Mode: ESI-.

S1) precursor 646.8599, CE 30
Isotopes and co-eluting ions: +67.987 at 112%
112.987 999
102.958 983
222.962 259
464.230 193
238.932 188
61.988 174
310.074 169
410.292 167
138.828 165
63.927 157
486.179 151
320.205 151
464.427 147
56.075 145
Likely inorganic or metal-containing ion. This scan alone may not settle the call. Confidence 0.77. RT = 31.9 min

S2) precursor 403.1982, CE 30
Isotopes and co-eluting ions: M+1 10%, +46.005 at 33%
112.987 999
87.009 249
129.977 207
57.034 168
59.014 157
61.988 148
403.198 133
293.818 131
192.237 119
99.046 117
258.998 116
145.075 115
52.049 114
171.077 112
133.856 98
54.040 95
Ion formula probably C19H31O9-. The call may need more than this one scan. RT = 32.1 min

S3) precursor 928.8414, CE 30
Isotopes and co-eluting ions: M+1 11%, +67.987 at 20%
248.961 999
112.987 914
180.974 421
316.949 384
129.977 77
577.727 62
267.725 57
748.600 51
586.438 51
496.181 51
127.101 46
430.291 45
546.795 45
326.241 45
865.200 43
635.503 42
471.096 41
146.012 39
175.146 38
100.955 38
Reads as salt cluster ion (C14H10O24F6Na11-). Confidence 0.85. RT = 32.2 min

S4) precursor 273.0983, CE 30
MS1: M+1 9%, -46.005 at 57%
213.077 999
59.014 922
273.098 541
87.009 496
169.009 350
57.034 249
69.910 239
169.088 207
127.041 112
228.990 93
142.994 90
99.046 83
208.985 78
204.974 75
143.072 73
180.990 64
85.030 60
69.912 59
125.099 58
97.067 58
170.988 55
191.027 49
Ion formula C12H17O7-; adduct and structure open. This scan alone may not settle the call. Confidence 0.97. RT = 32.4 min.
Peak formulas, by exact mass: m/z 273.098 C12H17O7- (precursor); m/z 213.077 C10H13O5- (C2H4O2 lost); m/z 169.088 C9H13O3-; m/z 143.072 C7H11O3-; m/z 127.041 C6H7O3-; m/z 99.046 C5H7O2-; m/z 97.067 C6H9O-; m/z 87.009 C3H3O3-; m/z 85.030 C4H5O2-; m/z 59.014 C2H3O2-; m/z 57.034 C3H5O-

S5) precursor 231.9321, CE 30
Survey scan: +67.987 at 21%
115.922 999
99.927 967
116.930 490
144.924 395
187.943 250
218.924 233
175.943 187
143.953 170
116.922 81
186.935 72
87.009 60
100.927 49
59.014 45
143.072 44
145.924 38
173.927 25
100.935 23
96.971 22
Likely inorganic or metal-containing ion. Confidence 0.80. RT = 32.6 min

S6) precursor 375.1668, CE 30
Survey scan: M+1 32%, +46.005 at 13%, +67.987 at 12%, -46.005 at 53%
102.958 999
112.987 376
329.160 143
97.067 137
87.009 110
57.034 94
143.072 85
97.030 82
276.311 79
Small ions: 143.072 C7H11O3-, 87.009 C3H3O3-, 57.034 C3H5O-. No formula scored well. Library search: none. RT = 32.6 min

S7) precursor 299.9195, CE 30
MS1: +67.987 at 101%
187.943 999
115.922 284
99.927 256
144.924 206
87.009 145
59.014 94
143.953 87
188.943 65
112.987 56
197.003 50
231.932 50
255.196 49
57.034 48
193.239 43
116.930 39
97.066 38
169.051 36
Small ions: 87.009 C3H3O3-, 59.014 C2H3O2-. No formula scored well. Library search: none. RT = 32.7 min

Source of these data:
Species: Homo sapiens
MS platform: Thermo Q Exactive Orbitrap
Material: pancreatic cancer cells
Extract: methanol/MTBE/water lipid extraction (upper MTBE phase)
Strain: MiaPaCa-2
Sample: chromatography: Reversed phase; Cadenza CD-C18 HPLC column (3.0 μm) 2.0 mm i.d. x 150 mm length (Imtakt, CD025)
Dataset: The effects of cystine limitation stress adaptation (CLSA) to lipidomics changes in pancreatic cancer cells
